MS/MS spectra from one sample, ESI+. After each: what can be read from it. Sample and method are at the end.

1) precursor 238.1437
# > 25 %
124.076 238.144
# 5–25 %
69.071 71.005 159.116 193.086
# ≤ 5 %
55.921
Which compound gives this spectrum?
C13H20NO3+; most likely C13H19NO3 as [M+H]+. No structure assigned. (p = 0.87). Retention time: 169 s.
Assigned peaks: 69.071 C5H9+ loss of C8H11NO3; 124.076 C7H10NO+ loss of C6H10O2; 159.116 C12H15+ loss of CH5NO3; 193.086 C11H13O3+ loss of C2H7N; 238.144 precursor

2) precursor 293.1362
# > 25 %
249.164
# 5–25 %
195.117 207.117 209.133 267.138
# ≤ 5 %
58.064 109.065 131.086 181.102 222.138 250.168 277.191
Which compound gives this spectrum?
Ion formula C14H22NaO5+; adduct and structure open. Another ion of the same compound would help confirm this. Much of the strong signal is not assigned to this ion. Retention time: 176 s.

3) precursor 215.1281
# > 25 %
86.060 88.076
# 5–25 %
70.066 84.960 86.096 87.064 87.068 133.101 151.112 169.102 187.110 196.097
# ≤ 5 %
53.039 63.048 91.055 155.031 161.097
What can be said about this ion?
Ion formula C11H19O4+; adduct and structure open. This scan alone may not settle the call. Much of the strong signal is not assigned to this ion. Retention time: 178 s.

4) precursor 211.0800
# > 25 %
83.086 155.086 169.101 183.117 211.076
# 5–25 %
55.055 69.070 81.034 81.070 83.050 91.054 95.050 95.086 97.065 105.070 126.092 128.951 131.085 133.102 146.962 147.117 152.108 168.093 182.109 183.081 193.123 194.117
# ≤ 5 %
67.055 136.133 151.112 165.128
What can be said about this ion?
Low-mass fragments fit 147.117 C11H15+, 133.102 C10H13+, 131.085 C10H11+, 105.070 C8H9+, 97.065 C6H9O+, 95.086 C7H11+, 95.050 C6H7O+, 91.054 C7H7+, 83.086 C6H11+, 83.050 C5H7O+, 81.070 C6H9+, 81.034 C5H5O+, 69.070 C5H9+, 67.055 C5H7+, 55.055 C4H7+. Possible markers: 91.054 (benzyl or tropylium). Formula: undetermined. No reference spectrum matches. Retention time: 170 s.

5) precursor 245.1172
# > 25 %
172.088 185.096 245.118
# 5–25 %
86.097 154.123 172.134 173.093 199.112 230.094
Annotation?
C15H17O3+; most likely C15H16O3 as [M+H]+. No structure assigned. (p = 0.88). Retention time: 171 s.
Assigned peaks: 172.088 C12H12O+•; 185.096 C13H13O+ loss of C2H4O2; 199.112 C14H15O+ loss of CH2O2; 230.094 C14H14O3+•; 245.118 precursor

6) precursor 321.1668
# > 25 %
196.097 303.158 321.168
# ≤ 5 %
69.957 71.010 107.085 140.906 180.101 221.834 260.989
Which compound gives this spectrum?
Tentative composition C16H26NaO5+. Another ion of the same compound would help confirm this. Retention time: 171 s.

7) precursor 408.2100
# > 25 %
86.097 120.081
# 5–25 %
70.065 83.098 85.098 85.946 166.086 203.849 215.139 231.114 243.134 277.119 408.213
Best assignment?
Tentatively Ile-Glu-Phe, CCC(C)C(N)C(=O)NC(CCC(=O)O)C(=O)NC(Cc1ccccc1)C(=O)O or a related isomer (C20H29N3O6, [M+H]+). (p = 0.52). Retention time: 175 s.
Possible structures for C20H29N3O6 [M+H]+ (probability): Ile-Glu-Phe, CCC(C)C(N)C(=O)NC(CCC(=O)O)C(=O)NC(Cc1ccccc1)C(=O)O (0.34); Leu-Glu-Phe, CC(C)CC(N)C(=O)NC(CCC(=O)O)C(=O)NC(Cc1ccccc1)C(=O)O (0.09); Glu-Ile-Phe, CCC(C)C(NC(=O)C(N)CCC(=O)O)C(=O)NC(Cc1ccccc1)C(=O)O (0.04); something else (0.53)
Assigned peaks: 70.065 C4H8N+; 86.097 C5H12N+; 120.081 C8H10N+; 166.086 C9H12NO2+; 215.139 C10H19N2O3+ loss of C10H11NO3; 231.114 C13H15N2O2+ loss of C7H15NO4; 243.134 C11H19N2O4+ loss of C9H11NO2; 277.119 C14H17N2O4+ loss of C6H13NO2; 408.213 precursor

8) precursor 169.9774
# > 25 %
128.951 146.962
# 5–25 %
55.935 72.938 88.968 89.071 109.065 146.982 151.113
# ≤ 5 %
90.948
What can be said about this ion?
Likely inorganic or metal-containing ion. (p = 0.80). Retention time: 178 s.

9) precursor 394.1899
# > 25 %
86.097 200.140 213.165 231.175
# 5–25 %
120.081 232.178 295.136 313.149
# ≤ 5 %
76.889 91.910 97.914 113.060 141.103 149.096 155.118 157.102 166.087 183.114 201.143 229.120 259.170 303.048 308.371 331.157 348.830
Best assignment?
Low-mass fragments fit 120.081 C8H10N+, 86.097 C5H12N+. Possible markers: 86.097 (leucine or isoleucine immonium). Formula: undetermined. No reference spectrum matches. Retention time: 174 s.

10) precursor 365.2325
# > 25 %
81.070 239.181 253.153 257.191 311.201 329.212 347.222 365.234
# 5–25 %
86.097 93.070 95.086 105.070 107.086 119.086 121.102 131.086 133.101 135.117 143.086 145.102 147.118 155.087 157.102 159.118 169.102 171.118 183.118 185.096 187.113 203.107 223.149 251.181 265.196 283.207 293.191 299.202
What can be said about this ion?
Precursor loses H2O to 347.222, 2 H2O to 329.212, 3 H2O to 311.201. Low-mass fragments fit 171.118 C13H15+, 169.102 C13H13+, 157.102 C12H13+, 147.118 C11H15+, 145.102 C11H13+, 143.086 C11H11+, 135.117 C10H15+, 133.101 C10H13+, 131.086 C10H11+, 121.102 C9H13+, 119.086 C9H11+, 107.086 C8H11+, 105.070 C8H9+, 95.086 C7H11+, 93.070 C7H9+, 86.097 C5H12N+, 81.070 C6H9+. Possible markers: 86.097 (leucine or isoleucine immonium). Formula: undetermined. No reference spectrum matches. Retention time: 173 s.

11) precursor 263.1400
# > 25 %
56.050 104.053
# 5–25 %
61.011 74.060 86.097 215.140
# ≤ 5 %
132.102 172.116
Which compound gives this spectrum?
Low-mass fragments fit 86.097 C5H12N+, 74.060 C3H8NO+, 56.050 C3H6N+. Formula: undetermined. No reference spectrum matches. Retention time: 168 s.

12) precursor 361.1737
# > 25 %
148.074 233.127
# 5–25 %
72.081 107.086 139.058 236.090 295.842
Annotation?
Low-mass fragments fit 107.086 C8H11+, 72.081 C4H10N+. Formula: undetermined. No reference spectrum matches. Retention time: 177 s.

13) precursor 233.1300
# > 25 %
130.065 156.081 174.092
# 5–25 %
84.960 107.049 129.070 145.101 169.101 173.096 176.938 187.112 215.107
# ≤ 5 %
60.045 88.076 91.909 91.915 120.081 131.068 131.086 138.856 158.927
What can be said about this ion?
Low-mass fragments fit 169.101 C13H13+, 156.081 C11H10N+, 145.101 C11H13+, 130.065 C9H8N+, 129.070 C10H9+. Possible markers: 130.065 (indole methylene). Formula: undetermined. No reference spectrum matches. Retention time: 167 s.

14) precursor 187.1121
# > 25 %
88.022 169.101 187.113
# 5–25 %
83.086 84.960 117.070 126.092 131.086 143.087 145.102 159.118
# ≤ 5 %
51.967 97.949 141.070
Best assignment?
Ion formula C13H15O+; adduct and structure open. (p = 0.99). Retention time: 176 s.
Assigned peaks: 83.086 C6H11+ loss of C7H4O; 117.070 C9H9+ loss of C4H6O; 131.086 C10H11+ loss of C3H4O; 141.070 C11H9+ loss of C2H6O; 143.087 C11H11+ loss of C2H4O; 145.102 C11H13+ loss of C2H2O; 159.118 C12H15+ loss of CO; 169.101 C13H13+ loss of H2O; 187.113 precursor

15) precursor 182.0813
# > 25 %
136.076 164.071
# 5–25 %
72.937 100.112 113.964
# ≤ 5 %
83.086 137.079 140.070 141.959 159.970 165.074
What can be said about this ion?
C9H12NO3+; most likely C9H11NO3 as [M+H]+. No structure assigned. (p = 0.86). Retention time: 170 s.
Possible structures for C9H11NO3 [M+H]+ (probability): Tyrosine, NC(Cc1ccc(O)cc1)C(=O)O (0.13); something else (0.87)
Assigned peaks: 83.086 C6H11+ loss of C3HNO3; 136.076 C8H10NO+ loss of CH2O2; 164.071 C9H10NO2+ loss of H2O

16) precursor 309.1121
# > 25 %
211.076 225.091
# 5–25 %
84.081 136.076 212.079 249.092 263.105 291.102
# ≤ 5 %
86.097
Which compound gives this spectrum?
Precursor loses H2O to 291.102, C2H4O2 to 249.092. Low-mass fragments fit 84.081 C5H10N+. Tentative formulas, best first: C11H21N2O6S+ (90% of fragment height). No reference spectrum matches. Retention time: 169 s.

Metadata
Organism or sample type: Rattus norvegicus
Instrument: Q Exactive
Preparation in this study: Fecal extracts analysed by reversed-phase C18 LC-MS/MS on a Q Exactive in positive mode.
Material: feces
Treatment: control diet
Setting: normal light-dark cycle
Data set: ONR Primary - Rat - fecal
Keywords: ONR, Stool, metabolomics, sleep, GNPS
Repository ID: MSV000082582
